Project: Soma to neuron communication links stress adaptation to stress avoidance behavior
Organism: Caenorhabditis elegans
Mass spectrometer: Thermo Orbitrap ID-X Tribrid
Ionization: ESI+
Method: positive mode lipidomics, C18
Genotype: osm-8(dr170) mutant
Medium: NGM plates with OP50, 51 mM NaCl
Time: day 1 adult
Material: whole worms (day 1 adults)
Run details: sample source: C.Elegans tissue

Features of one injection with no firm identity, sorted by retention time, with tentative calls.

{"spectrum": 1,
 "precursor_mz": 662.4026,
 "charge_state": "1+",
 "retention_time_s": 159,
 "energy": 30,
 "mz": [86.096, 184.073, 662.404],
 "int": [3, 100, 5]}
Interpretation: C33H61NO10P+; most likely C33H60NO10P as [M+H]+. No structure assigned. Likely class: Glycerophospholipids. A better scan would help confirm this. Estimated probability 0.83.
Peak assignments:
662.404 = C33H61NO10P+ precursor
184.073 = C5H15NO4P+

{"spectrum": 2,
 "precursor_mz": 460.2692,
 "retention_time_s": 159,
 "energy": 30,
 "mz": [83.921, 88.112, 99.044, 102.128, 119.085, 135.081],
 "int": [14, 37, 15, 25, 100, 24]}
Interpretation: Ion formula probably C26H38NO6+. A better scan would help confirm this. Estimated probability 0.80. The spectrum may be mixed.
Peak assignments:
135.081 = C9H11O+
119.085 = C9H11+
99.044 = C5H7O2+

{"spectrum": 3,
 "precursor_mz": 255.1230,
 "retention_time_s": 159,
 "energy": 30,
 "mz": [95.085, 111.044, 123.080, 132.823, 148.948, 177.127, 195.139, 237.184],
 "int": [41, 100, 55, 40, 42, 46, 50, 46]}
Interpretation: Ion formula probably C13H19O5+. A better scan would help confirm this. Estimated probability 0.83. The spectrum may be mixed.
Peak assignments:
177.127 = C12H17O+
123.080 = C8H11O+
111.044 = C6H7O2+
95.085 = C7H11+

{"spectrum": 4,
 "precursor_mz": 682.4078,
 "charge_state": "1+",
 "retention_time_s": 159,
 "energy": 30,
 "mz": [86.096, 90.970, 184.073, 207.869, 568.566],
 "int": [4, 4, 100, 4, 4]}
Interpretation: Ion formula probably C36H61NO9P+. A better scan would help confirm this. Estimated probability 0.70.
Peak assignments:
184.073 = C5H15NO4P+

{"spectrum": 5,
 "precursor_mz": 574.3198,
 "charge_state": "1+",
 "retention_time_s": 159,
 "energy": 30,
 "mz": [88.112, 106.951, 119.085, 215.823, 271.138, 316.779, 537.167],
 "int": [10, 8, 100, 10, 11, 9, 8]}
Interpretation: Low-mass fragments fit 119.085 C9H11+, 88.112 C5H14N+. Tentative formulas, best first: C26H49NNaO11+ (58% of fragment height). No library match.

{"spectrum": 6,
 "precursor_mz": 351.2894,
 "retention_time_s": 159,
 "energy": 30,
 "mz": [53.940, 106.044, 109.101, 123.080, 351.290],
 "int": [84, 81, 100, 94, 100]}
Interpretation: Ion formula probably C22H39O3+. Estimated probability 0.54. The spectrum may be mixed.
Peak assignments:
351.290 = C22H39O3+ precursor
123.080 = C8H11O+
109.101 = C8H13+

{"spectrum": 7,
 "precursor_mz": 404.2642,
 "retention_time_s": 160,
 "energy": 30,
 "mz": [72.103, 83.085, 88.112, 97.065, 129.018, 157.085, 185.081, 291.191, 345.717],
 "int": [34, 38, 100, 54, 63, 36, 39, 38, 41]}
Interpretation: Ion formula probably C20H38NO7+. A better scan would help confirm this. Estimated probability 0.88. The spectrum may be mixed.
Peak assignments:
185.081 = C9H13O4+
157.085 = C8H13O3+
129.018 = C5H5O4+
97.065 = C6H9O+
88.112 = C5H14N+
83.085 = C6H11+

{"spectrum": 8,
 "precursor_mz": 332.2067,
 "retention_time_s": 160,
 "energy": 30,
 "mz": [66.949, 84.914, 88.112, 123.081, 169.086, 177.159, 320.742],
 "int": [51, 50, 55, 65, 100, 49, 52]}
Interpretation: Ion formula probably C16H30NO6+. A better scan would help confirm this. Estimated probability 0.89.
Peak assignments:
169.086 = C9H13O3+
123.081 = C8H11O+
88.112 = C5H14N+

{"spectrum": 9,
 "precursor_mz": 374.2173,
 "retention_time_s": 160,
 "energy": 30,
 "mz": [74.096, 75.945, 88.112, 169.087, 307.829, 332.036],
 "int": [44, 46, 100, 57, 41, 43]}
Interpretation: Ion formula probably C18H32NO7+. A better scan would help confirm this. The spectrum may be mixed.

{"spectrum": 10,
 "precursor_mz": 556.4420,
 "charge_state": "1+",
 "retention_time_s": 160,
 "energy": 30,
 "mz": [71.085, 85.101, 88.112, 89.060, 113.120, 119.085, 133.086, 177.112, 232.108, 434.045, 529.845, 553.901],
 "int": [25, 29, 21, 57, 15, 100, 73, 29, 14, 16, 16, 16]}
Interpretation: Ion formula probably C28H62NO9+. Estimated probability 0.62.
Peak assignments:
177.112 = C8H17O4+
133.086 = C6H13O3+
119.085 = C9H11+
89.060 = C4H9O2+
85.101 = C6H13+
71.085 = C5H11+

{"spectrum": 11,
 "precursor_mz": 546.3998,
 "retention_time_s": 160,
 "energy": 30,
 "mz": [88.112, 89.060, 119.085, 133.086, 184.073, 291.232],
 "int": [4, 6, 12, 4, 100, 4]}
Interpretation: Low-mass fragments fit 119.085 C9H11+, 89.060 C4H9O2+. Formula: undetermined. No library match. The spectrum may be mixed.

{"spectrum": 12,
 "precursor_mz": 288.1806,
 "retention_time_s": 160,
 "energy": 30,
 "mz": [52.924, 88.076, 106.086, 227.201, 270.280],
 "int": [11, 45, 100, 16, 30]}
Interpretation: Ion formula probably C14H26NO5+. A better scan would help confirm this. Estimated probability 0.89. The spectrum may be mixed.
Peak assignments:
106.086 = C4H12NO2+
88.076 = C4H10NO+

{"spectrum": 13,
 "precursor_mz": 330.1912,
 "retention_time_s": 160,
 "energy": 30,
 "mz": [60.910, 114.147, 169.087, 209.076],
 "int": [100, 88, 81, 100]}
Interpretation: Ion formula probably C16H28NO6+. A better scan would help confirm this. Much of the strong signal is not assigned to this ion. The spectrum may be mixed.

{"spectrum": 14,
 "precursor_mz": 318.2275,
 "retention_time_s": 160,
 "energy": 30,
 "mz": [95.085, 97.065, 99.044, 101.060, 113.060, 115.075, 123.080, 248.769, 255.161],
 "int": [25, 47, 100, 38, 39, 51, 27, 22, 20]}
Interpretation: Ion formula probably C16H32NO5+. Estimated probability 0.83. The spectrum may be mixed.
Peak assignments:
123.080 = C8H11O+
115.075 = C6H11O2+
113.060 = C6H9O2+
101.060 = C5H9O2+
99.044 = C5H7O2+
97.065 = C6H9O+
95.085 = C7H11+

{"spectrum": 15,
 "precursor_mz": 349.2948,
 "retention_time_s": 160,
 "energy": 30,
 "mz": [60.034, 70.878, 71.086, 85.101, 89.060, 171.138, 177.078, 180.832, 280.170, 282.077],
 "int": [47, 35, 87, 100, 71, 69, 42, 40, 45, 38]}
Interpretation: Ion formula probably C19H41O5+. Estimated probability 0.82.
Structure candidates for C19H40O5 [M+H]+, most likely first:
43% 2-[2-[2-(2-undecoxyethoxy)ethoxy]ethoxy]ethanol, CCCCCCCCCCCOCCOCCOCCOCCO
57% something else
Peak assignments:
171.138 = C10H19O2+
85.101 = C6H13+
71.086 = C5H11+

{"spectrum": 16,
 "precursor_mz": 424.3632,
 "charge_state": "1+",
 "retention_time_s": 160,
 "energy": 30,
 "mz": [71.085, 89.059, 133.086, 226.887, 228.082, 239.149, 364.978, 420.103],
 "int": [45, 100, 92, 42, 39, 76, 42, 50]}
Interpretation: Likely Laureth-5, CCCCCCCCCCCCOCCOCCOCCOCCOCCO or a close isomer (C22H46O6, [M+NH4]+). Estimated probability 0.71. The spectrum may be mixed.
Structure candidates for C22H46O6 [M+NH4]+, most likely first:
71% Laureth-5, CCCCCCCCCCCCOCCOCCOCCOCCOCCO
29% something else
Peak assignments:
239.149 = C10H23O6+
71.085 = C5H11+
